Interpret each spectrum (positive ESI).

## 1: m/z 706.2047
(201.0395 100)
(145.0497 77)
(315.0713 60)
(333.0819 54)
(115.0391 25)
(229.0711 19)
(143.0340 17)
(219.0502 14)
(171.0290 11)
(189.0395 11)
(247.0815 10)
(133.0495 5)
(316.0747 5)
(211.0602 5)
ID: By mass alone: 115.0391 C5H7O3+. No formula scored well. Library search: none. RT 0.7 min.

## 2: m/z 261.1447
(132.1020 100) "C6H14NO2+ loss of C5H7NO3"
(244.1181 27) "C11H18NO5+ loss of NH3"
(198.1125 27) "C10H16NO3+ loss of CH5NO2"
(261.1446 21) "precursor"
(130.0500 17) "C5H8NO3+ loss of C6H13NO2"
ID: [M+H]+ of C11H20N2O5; a weak lead is gamma-Glutamylleucine, CC(C)CC(NC(=O)CCC(N)C(=O)O)C(=O)O or something close to it. Likely class: Carboxylic acids and derivatives. (p = 0.67). RT 1.0 min.
Candidates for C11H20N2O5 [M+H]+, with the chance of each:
- 0.67 gamma-Glutamylleucine, CC(C)CC(NC(=O)CCC(N)C(=O)O)C(=O)O
- 0.09 gamma-Glu-Ile, CCC(C)C(NC(=O)CCC(N)C(=O)O)C(=O)O
- 0.24 other

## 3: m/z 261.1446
(132.1020 100) "C6H14NO2+ loss of C5H7NO3"
(244.1181 29) "C11H18NO5+ loss of NH3"
(198.1126 28) "C10H16NO3+ loss of CH5NO2"
(261.1447 21) "precursor"
(130.0500 16) "C5H8NO3+ loss of C6H13NO2"
ID: [M+H]+ of C11H20N2O5; a weak lead is gamma-Glutamylleucine, CC(C)CC(NC(=O)CCC(N)C(=O)O)C(=O)O or something close to it. Likely class: Carboxylic acids and derivatives. (p = 0.67). RT 1.1 min.
Candidates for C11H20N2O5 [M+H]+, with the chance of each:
- 0.67 gamma-Glutamylleucine, CC(C)CC(NC(=O)CCC(N)C(=O)O)C(=O)O
- 0.09 gamma-Glu-Ile, CCC(C)C(NC(=O)CCC(N)C(=O)O)C(=O)O
- 0.24 other

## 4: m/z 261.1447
(132.1020 100) "C6H14NO2+ loss of C5H7NO3"
(244.1182 28) "C11H18NO5+ loss of NH3"
(198.1126 26) "C10H16NO3+ loss of CH5NO2"
(261.1447 21) "precursor"
(130.0500 16) "C5H8NO3+ loss of C6H13NO2"
ID: [M+H]+ of C11H20N2O5; a weak lead is gamma-Glutamylleucine, CC(C)CC(NC(=O)CCC(N)C(=O)O)C(=O)O or something close to it. Likely class: Carboxylic acids and derivatives. (p = 0.67). RT 1.1 min.
Candidates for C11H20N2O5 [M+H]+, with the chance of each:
- 0.67 gamma-Glutamylleucine, CC(C)CC(NC(=O)CCC(N)C(=O)O)C(=O)O
- 0.09 gamma-Glu-Ile, CCC(C)C(NC(=O)CCC(N)C(=O)O)C(=O)O
- 0.24 other

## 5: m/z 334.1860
(113.0598 100) "C6H9O2+"
(101.0598 64) "C5H9O2+"
(169.0861 53) "C9H13O3+ loss of C6H15NO4"
(115.0755 47) "C6H11O2+"
(109.0649 44) "C7H9O+"
(123.0806 42)
(111.0805 38) "C7H11O+"
(149.0599 36) "C9H9O2+ loss of C6H19NO5"
(171.1018 25) "C9H15O3+ loss of C6H13NO4"
(131.0704 25) "C6H11O3+"
(137.0962 23) "C9H13O+ loss of C6H15NO6"
(111.0442 17) "C6H7O2+"
(125.0598 17) "C7H9O2+"
(141.0910 16) "C8H13O2+ loss of C7H15NO5"
ID: Ion C15H28NO7+, likely [M+NH4]+ of C15H24O7; structure open. (p = 0.87). RT 4.3 min.

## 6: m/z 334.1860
(113.0598 100) "C6H9O2+"
(101.0598 69) "C5H9O2+"
(131.0704 48) "C6H11O3+"
(149.0600 40) "C9H9O2+ loss of C6H19NO5"
(115.0755 40) "C6H11O2+"
(123.0806 37)
(109.0649 36) "C7H9O+"
(169.0862 32) "C9H13O3+ loss of C6H15NO4"
(111.0806 31) "C7H11O+"
(111.0441 27) "C6H7O2+"
(137.0963 17) "C9H13O+ loss of C6H15NO6"
(141.0909 15) "C8H13O2+ loss of C7H15NO5"
(171.1017 14) "C9H15O3+ loss of C6H13NO4"
(167.0701 12) "C9H11O3+ loss of C6H17NO4"
ID: Ion C15H28NO7+, likely [M+NH4]+ of C15H24O7; structure open. (p = 0.87). RT 4.5 min.

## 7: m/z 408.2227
(113.0598 100) "C6H9O2+"
(101.0598 74) "C5H9O2+"
(115.0754 73) "C6H11O2+"
(109.0649 56) "C7H9O+"
(131.0704 53) "C6H11O3+"
(123.0805 41)
(111.0441 34) "C6H7O2+"
(169.0861 29) "C9H13O3+"
(121.1011 20) "C9H13+"
(111.0804 18) "C7H11O+"
(109.1012 18) "C8H13+"
(145.0497 17) "C6H9O4+"
(125.0598 16) "C7H9O2+"
(155.1068 14) "C9H15O2+"
ID: Ion C18H34NO9+, likely [M+NH4]+ of C18H30O9; structure open. (p = 0.76). RT 4.7 min.

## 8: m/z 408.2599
(113.0598 100) "C6H9O2+"
(115.0755 79) "C6H11O2+"
(123.0805 75)
(101.0598 65) "C5H9O2+"
(111.0806 57) "C7H11O+"
(109.0650 43) "C7H9O+"
(131.0704 37) "C6H11O3+"
(111.0441 25) "C6H7O2+"
(169.0862 24) "C9H13O3+"
(125.0597 23) "C7H9O2+"
(137.0961 22) "C9H13O+"
(171.1012 16) "C9H15O3+"
(244.0791 16)
(109.1013 15) "C8H13+"
ID: Ion C19H38NO8+, likely [M+NH4]+ of C19H34O8; structure open. (p = 0.76). RT 5.0 min.

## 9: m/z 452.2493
(113.0598 100) "C6H9O2+"
(123.0806 79)
(111.0805 50) "C7H11O+"
(115.0755 47) "C6H11O2+"
(410.1803 43)
(141.0910 42) "C8H13O2+"
(101.0598 38) "C5H9O2+"
(131.0703 32) "C6H11O3+"
(411.1808 28)
(109.0649 22) "C7H9O+"
(313.7992 20)
(209.0791 19)
(137.0960 19) "C9H13O+"
(313.8140 18)
ID: Tentative composition C20H38NO10+. (p = 0.55). RT 6.4 min.

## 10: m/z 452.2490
(113.0598 100) "C6H9O2+"
(123.0805 69)
(101.0597 50) "C5H9O2+"
(111.0804 49) "C7H11O+"
(141.0911 47) "C8H13O2+"
(131.0705 44) "C6H11O3+"
(115.0755 36) "C6H11O2+"
(125.0598 22) "C7H9O2+"
(109.0649 22) "C7H9O+"
(123.0417 19)
(137.0961 19) "C9H13O+"
(121.1012 19) "C9H13+"
(114.0677 17)
(209.0787 16)
ID: Tentative composition C20H38NO10+. (p = 0.55). RT 6.5 min.

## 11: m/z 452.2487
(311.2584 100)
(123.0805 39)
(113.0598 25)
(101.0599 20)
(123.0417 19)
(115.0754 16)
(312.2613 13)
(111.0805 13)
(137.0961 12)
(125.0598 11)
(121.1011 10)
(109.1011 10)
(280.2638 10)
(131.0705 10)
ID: By mass alone: 131.0705 C6H11O3+, 125.0598 C7H9O2+, 121.1011 C9H13+, 115.0754 C6H11O2+, 113.0598 C6H9O2+, 111.0805 C7H11O+, 109.1011 C8H13+, 101.0599 C5H9O2+. No formula scored well. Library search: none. RT 7.0 min.

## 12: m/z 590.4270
(133.0860 100)
(291.2321 72) "C19H31O2+"
(247.2058 31) "C17H27O+"
(177.1123 30)
(165.0912 28) "C10H13O2+"
(121.0649 18) "C8H9O+"
(209.1174 14) "C12H17O3+"
(147.0807 10) "C10H11O+"
(123.0806 9)
(447.2592 9) "C22H39O9+ loss of C9H21N"
(131.0705 8) "C6H11O3+"
(292.2354 7)
(335.2579 6)
(273.2208 6) "C19H29O+"
ID: [M+NH4]+ of C31H56O9; a weak lead is CCCCCCCCCc1ccc(OCCOCCOCCOCCOCCOCCOCCOCCO)cc1 or something close to it. (p = 0.52). RT 7.7 min.
Candidates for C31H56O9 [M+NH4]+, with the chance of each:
- 0.32 CCCCCCCCCc1ccc(OCCOCCOCCOCCOCCOCCOCCOCCO)cc1
- 0.06 CCCCCCC(C)(C)c1ccc(OCCOCCOCCOCCOCCOCCOCCOCCO)cc1
- 0.04 CCC(C)CCC(CC)c1ccc(OCCOCCOCCOCCOCCOCCOCCOCCO)cc1
- 0.04 CCCCC(CCCC)c1ccc(OCCOCCOCCOCCOCCOCCOCCOCCO)cc1
- 0.03 CCCCCC(C)(CC)c1ccc(OCCOCCOCCOCCOCCOCCOCCOCCO)cc1
- 0.51 other

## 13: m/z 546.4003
(133.0861 100)
(291.2322 60) "C19H31O2+"
(165.0913 39) "C10H13O2+"
(121.0649 31) "C8H9O+"
(247.2060 29) "C17H27O+"
(209.1175 23) "C12H17O3+"
(177.1124 22)
(403.2333 17) "C20H35O8+ loss of C9H21N"
(147.0806 10) "C10H11O+"
(123.0805 9)
(335.2583 8)
(149.0965 7) "C10H13O+"
(292.2356 7)
(163.1120 6) "C11H15O+"
ID: [M+NH4]+ of C29H52O8; a weak lead is CCCCCCCCCc1ccc(OCCOCCOCCOCCOCCOCCOCCO)cc1 or something close to it. (p = 0.51). RT 7.8 min.
Candidates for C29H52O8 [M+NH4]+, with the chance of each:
- 0.21 CCCCCCCCCc1ccc(OCCOCCOCCOCCOCCOCCOCCO)cc1
- 0.17 CCCCCCC(C)(C)c1ccc(OCCOCCOCCOCCOCCOCCOCCO)cc1
- 0.62 other

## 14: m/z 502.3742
(133.0861 100)
(165.0913 74) "C10H13O2+"
(291.2322 71)
(359.2070 53) "C18H31O7+ loss of C9H21N"
(121.0649 46) "C8H9O+"
(177.1124 33)
(209.1175 29) "C12H17O3+"
(247.2060 26) "C17H27O+"
(147.0806 13) "C10H11O+"
(123.0806 13)
(485.3479 12) "C27H49O7+ loss of NH3"
(271.1546 10) "C14H23O5+"
(292.2358 9)
(360.2103 9)
ID: [M+NH4]+ of C27H48O7; a weak lead is CCCCCCCCCc1ccc(OCCOCCOCCOCCOCCOCCO)cc1 or something close to it. (p = 0.51). RT 7.8 min.
Candidates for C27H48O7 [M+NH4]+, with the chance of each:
- 0.37 CCCCCCCCCc1ccc(OCCOCCOCCOCCOCCOCCO)cc1
- 0.29 CCCCCCC(C)(C)c1ccc(OCCOCCOCCOCCOCCOCCO)cc1
- 0.04 CCC(C)CCC(CC)c1ccc(OCCOCCOCCOCCOCCOCCO)cc1
- 0.30 other

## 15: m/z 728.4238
(337.2852 100) "C20H37N2O2+"
(155.0816 95) "C7H11N2O2+"
(129.1023 66) "C6H13N2O+"
(100.0758 23) "C5H10NO+"
(319.2746 17) "C20H35N2O+"
(392.1454 14)
(338.2885 12)
(209.1902 9) "C14H25O+"
(355.2956 5) "C20H39N2O3+"
(111.1169 4) "C8H15+"
ID: Tentative composition C38H58N5O9+. A better scan would help confirm this. (p = 0.72). RT 7.9 min.

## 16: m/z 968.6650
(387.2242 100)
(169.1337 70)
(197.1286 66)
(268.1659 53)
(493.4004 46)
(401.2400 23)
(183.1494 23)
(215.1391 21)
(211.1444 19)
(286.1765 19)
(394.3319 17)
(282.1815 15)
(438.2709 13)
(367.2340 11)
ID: By mass alone: 169.1337 C9H17N2O+. No formula scored well. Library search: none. RT 8.1 min.

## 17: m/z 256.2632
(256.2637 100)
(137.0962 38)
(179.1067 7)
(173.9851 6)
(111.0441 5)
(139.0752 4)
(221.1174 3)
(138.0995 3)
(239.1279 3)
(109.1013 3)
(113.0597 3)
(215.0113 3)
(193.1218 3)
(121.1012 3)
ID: Ranked ion formulas (unconfirmed): C16H34NO+ 0.10. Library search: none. RT 8.2 min.

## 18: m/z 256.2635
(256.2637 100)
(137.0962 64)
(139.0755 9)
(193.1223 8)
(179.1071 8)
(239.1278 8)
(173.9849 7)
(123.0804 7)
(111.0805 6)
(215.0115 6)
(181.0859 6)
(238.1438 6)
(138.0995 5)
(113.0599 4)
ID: Ranked ion formulas (unconfirmed): C16H34NO+ 0.13. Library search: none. RT 8.2 min.

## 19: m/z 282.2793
(282.2794 100) "precursor"
(247.2423 69) "C18H31+ loss of H2O + NH3"
(265.2529 49) "C18H33O+ loss of NH3"
(135.1169 36) "C10H15+ loss of C8H21NO"
(149.1327 30) "C11H17+ loss of C7H19NO"
(121.1013 26) "C9H13+ loss of C9H23NO"
(111.1169 26) "C8H15+ loss of C10H21NO"
(109.1013 26) "C8H13+ loss of C10H23NO"
(114.0915 23) "C6H12NO+ loss of C12H24"
(111.0805 17) "C7H11O+ loss of C11H25N"
(163.1483 17)
(100.0758 14) "C5H10NO+ loss of C13H26"
(128.1071 14) "C7H14NO+ loss of C11H22"
(139.1118 14) "C9H15O+ loss of C9H21N"
ID: A weak lead: FA 18:1 amide, C18H35NO, [M+H]+. (p = 0.52). RT 8.2 min.

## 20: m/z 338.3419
(338.3419 100) "precursor"
(209.0786 54)
(321.3155 53) "C22H41O+ loss of NH3"
(303.3050 50) "C22H39+ loss of H2O + NH3"
(109.1013 47) "C8H13+"
(135.1169 44) "C10H15+"
(121.1012 39) "C9H13+"
(149.1327 37) "C11H17+ loss of C11H27NO"
(111.1168 31) "C8H15+"
(123.1168 27) "C9H15+"
(111.0808 22) "C7H11O+"
(123.0805 21)
(114.0914 18) "C6H12NO+"
(107.0856 16) "C8H11+"
ID: A weak lead: FA 22:1 amide, C22H43NO, [M+H]+. (p = 0.58). RT 8.2 min.

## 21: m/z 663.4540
(495.2664 100) "C30H40O4P+ loss of C12H24"
(551.3288 62) "C34H48O4P+ loss of C8H16"
(496.2699 17)
(439.2030 16) "C26H32O4P+"
(607.3918 13) "C38H56O4P+ loss of C4H8"
(552.3314 12)
(447.3589 6) "C25H52O4P+"
(217.1549 6)
(123.0418 5)
(123.0804 4)
ID: [M+H]+ of C42H63O4P, probably Tris(2,4-di-tert-butylphenyl)phosphate, CC(C)(C)c1ccc(OP(=O)(Oc2ccc(C(C)(C)C)cc2C(C)(C)C)Oc2ccc(C(C)(C)C)cc2C(C)(C)C)c(C(C)(C)C)c1. (p = 0.81). RT 8.5 min.
Candidates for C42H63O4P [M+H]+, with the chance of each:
- 0.81 Tris(2,4-di-tert-butylphenyl)phosphate, CC(C)(C)c1ccc(OP(=O)(Oc2ccc(C(C)(C)C)cc2C(C)(C)C)Oc2ccc(C(C)(C)C)cc2C(C)(C)C)c(C(C)(C)C)c1
- 0.19 other

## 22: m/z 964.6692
(401.2399 100)
(282.1815 44) "C14H24N3O3+"
(211.1440 34) "C11H19N2O2+"
(183.1497 31) "C10H19N2O+"
(452.2868 24)
(946.6570 17) "C50H88N7O10+ loss of H2O"
(383.2291 17)
(353.2184 17)
(381.2504 15)
(268.1656 13) "C13H22N3O3+"
(394.3312 12) "C24H44NO3+"
(376.3219 12) "C24H42NO2+"
(493.4004 11)
(353.2542 10)
ID: [M+H]+ of C50H89N7O11; probably Peptidolipin NA, CCCCCCCCCCCCCCCCCC1CC(=O)NC(C(C)O)C(=O)NC(C(C)C)C(=O)NC(C)C(=O)N2CCCC2C(=O)NC(C(C)CC)C(=O)NC(C)C(=O)NC(C(C)O)C(=O)O1 or a near isomer. (p = 0.73). RT 9.0 min.
Candidates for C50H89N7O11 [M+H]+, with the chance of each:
- 0.73 Peptidolipin NA, CCCCCCCCCCCCCCCCCC1CC(=O)NC(C(C)O)C(=O)NC(C(C)C)C(=O)NC(C)C(=O)N2CCCC2C(=O)NC(C(C)CC)C(=O)NC(C)C(=O)NC(C(C)O)C(=O)O1
- 0.27 other

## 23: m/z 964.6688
(401.2399 100)
(183.1494 73) "C10H19N2O+"
(211.1442 58) "C11H19N2O2+"
(282.1815 43) "C14H24N3O3+"
(381.2505 25) "C19H33N4O4+"
(452.2872 24)
(946.6594 23) "C50H88N7O10+ loss of H2O"
(383.2295 21)
(571.3452 18)
(353.2185 15)
(493.3995 13)
(353.2549 13)
(475.3900 12) "C29H51N2O3+"
(402.2414 12)
ID: [M+H]+ of C50H89N7O11; probably Peptidolipin NA, CCCCCCCCCCCCCCCCCC1CC(=O)NC(C(C)O)C(=O)NC(C(C)C)C(=O)NC(C)C(=O)N2CCCC2C(=O)NC(C(C)CC)C(=O)NC(C)C(=O)NC(C(C)O)C(=O)O1 or a near isomer. Likely class: Peptidomimetics. (p = 0.74). RT 9.2 min.
Candidates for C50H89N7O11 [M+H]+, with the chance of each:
- 0.74 Peptidolipin NA, CCCCCCCCCCCCCCCCCC1CC(=O)NC(C(C)O)C(=O)NC(C(C)C)C(=O)NC(C)C(=O)N2CCCC2C(=O)NC(C(C)CC)C(=O)NC(C)C(=O)NC(C(C)O)C(=O)O1
- 0.26 other

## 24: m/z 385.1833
(255.1205 100) "C11H20NaO5+ loss of C6H10O3"
(123.0418 59)
(385.1836 54) "precursor"
(137.0574 47) "C6H10NaO2+"
(197.0784 22) "C8H14NaO4+ loss of C9H16O4"
(183.0631 20) "C7H12NaO4+"
(181.0840 16) "C8H14NaO3+"
(311.1469 13) "C14H24NaO6+ loss of C3H6O2"
(121.0625 10) "C6H10NaO+"
(125.0210 9) "C4H6NaO3+"
(164.0809 9)
(253.1051 8) "C11H18NaO5+ loss of C6H12O3"
(165.0525 7) "C7H10NaO3+"
(138.0652 7)
ID: Tentative composition C17H30NaO8+. (p = 0.60). RT 9.7 min.

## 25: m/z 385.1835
(255.1206 100) "C11H20NaO5+ loss of C6H10O3"
(123.0418 54)
(385.1839 47) "precursor"
(137.0574 40) "C6H10NaO2+"
(197.0786 25) "C8H14NaO4+ loss of C9H16O4"
(183.0631 17) "C7H12NaO4+"
(181.0835 13) "C8H14NaO3+"
(179.1042 12) "C9H16NaO2+"
(311.1465 12) "C14H24NaO6+ loss of C3H6O2"
(237.1099 10) "C11H18NaO4+ loss of C6H12O4"
(138.0650 10)
(195.0992 9) "C9H16NaO3+ loss of C8H14O5"
(253.1041 8) "C11H18NaO5+ loss of C6H12O3"
(125.0211 7) "C4H6NaO3+"
ID: Tentative composition C17H30NaO8+. (p = 0.60). RT 9.9 min.

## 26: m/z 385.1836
(255.1205 100) "C11H20NaO5+ loss of C6H10O3"
(123.0417 54)
(385.1840 48) "precursor"
(137.0574 37) "C6H10NaO2+"
(183.0629 22) "C7H12NaO4+"
(197.0786 19) "C8H14NaO4+ loss of C9H16O4"
(181.0836 18) "C8H14NaO3+"
(121.0625 16) "C6H10NaO+"
(125.0211 9) "C4H6NaO3+"
(179.1044 8) "C9H16NaO2+"
(311.1464 7) "C14H24NaO6+ loss of C3H6O2"
(253.1050 7) "C11H18NaO5+ loss of C6H12O3"
(195.0994 7) "C9H16NaO3+ loss of C8H14O5"
(179.0679 6) "C8H12NaO3+"
ID: Tentative composition C17H30NaO8+. (p = 0.60). RT 10.0 min.

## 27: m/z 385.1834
(255.1207 100) "C11H20NaO5+ loss of C6H10O3"
(123.0418 51)
(385.1837 49) "precursor"
(137.0575 41) "C6H10NaO2+"
(183.0631 26) "C7H12NaO4+"
(197.0787 23) "C8H14NaO4+ loss of C9H16O4"
(181.0837 16) "C8H14NaO3+"
(311.1467 11) "C14H24NaO6+ loss of C3H6O2"
(253.1047 10) "C11H18NaO5+ loss of C6H12O3"
(121.0626 9) "C6H10NaO+"
(179.1045 9) "C9H16NaO2+"
(138.0651 8)
(195.0993 7) "C9H16NaO3+ loss of C8H14O5"
(179.0681 7) "C8H12NaO3+"
ID: Tentative composition C17H30NaO8+. (p = 0.60). RT 10.2 min.

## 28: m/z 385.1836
(255.1205 100) "C11H20NaO5+ loss of C6H10O3"
(123.0418 50)
(385.1835 49) "precursor"
(137.0574 41) "C6H10NaO2+"
(183.0631 25) "C7H12NaO4+"
(197.0786 23) "C8H14NaO4+ loss of C9H16O4"
(181.0836 18) "C8H14NaO3+"
(121.0626 14) "C6H10NaO+"
(256.1236 12)
(125.0211 11) "C4H6NaO3+"
(237.1097 9) "C11H18NaO4+ loss of C6H12O4"
(311.1473 9)
(179.1043 8) "C9H16NaO2+"
(195.0995 8) "C9H16NaO3+ loss of C8H14O5"
ID: Tentative composition C17H30NaO8+. (p = 0.60). RT 10.3 min.

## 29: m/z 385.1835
(255.1205 100) "C11H20NaO5+ loss of C6H10O3"
(123.0417 48)
(385.1839 46) "precursor"
(137.0574 40) "C6H10NaO2+"
(181.0837 21) "C8H14NaO3+"
(183.0629 18) "C7H12NaO4+"
(197.0788 17) "C8H14NaO4+ loss of C9H16O4"
(125.0211 12) "C4H6NaO3+"
(195.0991 9) "C9H16NaO3+ loss of C8H14O5"
(311.1466 9) "C14H24NaO6+ loss of C3H6O2"
(179.1043 8) "C9H16NaO2+"
(237.1102 8) "C11H18NaO4+ loss of C6H12O4"
(121.0624 7) "C6H10NaO+"
(253.1048 7) "C11H18NaO5+ loss of C6H12O3"
ID: Tentative composition C17H30NaO8+. (p = 0.60). RT 10.4 min.

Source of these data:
Species: Streptomyces sp.
Acquired on: Q Exactive
Preparation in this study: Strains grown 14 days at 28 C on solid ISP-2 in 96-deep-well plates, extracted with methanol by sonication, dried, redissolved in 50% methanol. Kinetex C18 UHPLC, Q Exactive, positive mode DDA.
Extract: methanol
Material: culture extract
Method: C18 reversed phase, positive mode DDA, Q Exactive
Medium: ISP-2 agar
Time: 14 days
Project: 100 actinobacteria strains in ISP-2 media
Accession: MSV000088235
